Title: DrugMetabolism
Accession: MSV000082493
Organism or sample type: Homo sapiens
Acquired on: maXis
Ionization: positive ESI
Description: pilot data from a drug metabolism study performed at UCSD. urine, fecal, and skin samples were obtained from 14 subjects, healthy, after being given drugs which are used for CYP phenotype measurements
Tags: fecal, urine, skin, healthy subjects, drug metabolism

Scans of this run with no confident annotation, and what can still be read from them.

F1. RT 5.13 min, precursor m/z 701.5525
149.096; 5 C10H13O+ / 150.191; 6 / 184.072; 100 C5H15NO4P+ / 184.887; 11 / 240.053; 4 / 310.831; 6 / 311.878; 6 / 341.239; 5 / 368.275; 6 / 371.717; 5 / 405.092; 7 / 417.021; 6 / 497.086; 5 / 499.204; 6 / 514.446; 5 / 530.354; 5 C28H53NO6P+ / 531.220; 6 / 541.401; 8 C31H58O5P+ / 545.297; 5 / 567.297; 6 / 586.322; 5 / 606.208; 5 / 611.463; 7 / 644.001; 6 / 664.050; 4 / 697.900; 5 / 698.412; 7 / 699.322; 6
Assignment: Likely the lipid SM 34:2;O2 (C39H77N2O6P, [M+H]+). This scan alone may not settle the call.

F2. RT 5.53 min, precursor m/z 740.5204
313.278; 4 / 381.297; 100 C23H41O4+ / 382.301; 17 / 599.504; 18 C39H67O4+ / 600.504; 7 C35H71NO4P+
Assignment: Best ion formula, uncertain: C41H75NO8P+. This scan alone may not settle the call.

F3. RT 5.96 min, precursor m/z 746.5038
95.053; 8 / 119.083; 9 / 120.964; 12 / 129.052; 9 / 133.101; 9 C10H13+ / 164.011; 10 / 171.113; 8 / 175.115; 13 / 185.134; 7 / 203.180; 12 C15H23+ / 292.293; 9 C18H39NNa+ / 361.273; 100 / 362.278; 10 / 364.259; 11 / 385.275; 10 / 387.286; 16 / 390.276; 28 / 391.285; 17 C24H39O4+ / 583.526; 8 / 601.514; 31 / 602.516; 77 / 603.531; 16 / 607.509; 7 / 609.531; 20 C38H74O3P+ / 703.472; 24 / 704.473; 15 / 709.378; 9 / 746.509; 57 C41H74NNaO7P+ (precursor)
Assignment: Tentatively the lipid PE O-36:5 (C41H74NO7P, [M+Na]+). Another ion of the same compound would help confirm this.

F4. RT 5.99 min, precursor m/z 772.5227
184.072; 30 / 214.954; 5 / 219.094; 6 / 251.260; 10 / 307.184; 5 C16H28NaO4+ / 339.146; 5 / 355.077; 5 / 359.042; 5 / 385.268; 23 / 386.280; 8 / 391.292; 7 / 408.281; 7 / 446.307; 7 / 463.218; 5 / 511.385; 7 / 528.430; 5 / 600.883; 5 / 619.256; 6 / 631.326; 6 / 631.505; 5 / 632.514; 6 / 635.541; 6 / 729.481; 19 C41H71NaO7P+ (loss of C2H5N) / 730.480; 16 C40H70NNaO7P+ (loss of C3H6) / 768.211; 5 / 769.485; 17 / 770.506; 7 / 772.528; 100 C43H76NNaO7P+ (precursor)
Assignment: Best ion formula, uncertain: C43H76NNaO7P+. Another ion of the same compound would help confirm this.

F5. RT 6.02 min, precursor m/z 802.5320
184.074; 100 / 185.077; 5 / 291.194; 2 / 379.242; 2 / 399.053; 4 / 438.193; 2 / 473.778; 3 / 499.755; 3 / 500.325; 3 / 520.341; 3 / 532.878; 2 / 605.461; 3 / 619.459; 4 / 619.485; 4 / 620.474; 3 / 622.607; 2 / 634.447; 2 / 640.591; 3 / 640.632; 8 / 641.620; 4 / 699.358; 3 / 743.461; 10 C41H69NaO8P+ (loss of C3H9N) / 744.471; 5 / 745.476; 3 / 747.321; 3 / 798.528; 4 / 799.538; 3 / 802.537; 32 C44H78NNaO8P+ (precursor)
Assignment: Best ion formula, uncertain: C44H78NNaO8P+. Class: Glycerophospholipids. This scan alone may not settle the call.

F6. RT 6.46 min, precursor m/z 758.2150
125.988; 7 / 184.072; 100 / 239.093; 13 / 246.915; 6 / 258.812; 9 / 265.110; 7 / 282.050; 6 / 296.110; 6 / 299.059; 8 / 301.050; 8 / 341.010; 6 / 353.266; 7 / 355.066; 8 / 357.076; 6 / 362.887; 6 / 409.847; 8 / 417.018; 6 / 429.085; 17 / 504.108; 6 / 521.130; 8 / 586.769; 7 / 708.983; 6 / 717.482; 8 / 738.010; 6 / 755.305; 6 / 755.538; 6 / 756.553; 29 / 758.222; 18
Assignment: Reads as siloxane background ion. This scan alone may not settle the call.

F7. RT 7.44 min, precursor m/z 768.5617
83.085; 12 C6H11+ / 90.976; 9 / 95.084; 27 C7H11+ / 157.105; 17 / 158.108; 15 / 177.167; 12 / 182.983; 12 / 184.069; 11 / 293.099; 11 C15H17O6+ / 341.298; 25 / 342.308; 24 / 343.311; 12 / 354.889; 12 / 402.819; 11 / 428.865; 15 / 432.977; 12 / 433.788; 10 / 464.306; 12 / 466.231; 10 / 479.913; 9 / 562.853; 12 / 566.862; 10 / 627.536; 100 C41H71O4+ / 628.522; 14 C40H70NO4+ / 628.773; 13 / 629.553; 18 C41H73O4+ / 640.745; 9 / 768.571; 16
Assignment: Best ion formula, uncertain: C43H78NO10+.

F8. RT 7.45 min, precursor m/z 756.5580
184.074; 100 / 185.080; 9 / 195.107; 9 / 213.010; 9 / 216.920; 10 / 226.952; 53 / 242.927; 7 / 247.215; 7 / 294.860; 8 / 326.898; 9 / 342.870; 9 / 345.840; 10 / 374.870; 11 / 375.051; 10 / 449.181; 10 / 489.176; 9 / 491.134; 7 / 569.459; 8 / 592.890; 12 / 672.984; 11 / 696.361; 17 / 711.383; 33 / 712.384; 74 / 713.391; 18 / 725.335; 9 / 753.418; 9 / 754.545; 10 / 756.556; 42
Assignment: Best ion formula, uncertain: C42H79NO8P+. Much of the strong signal is not assigned to this ion.
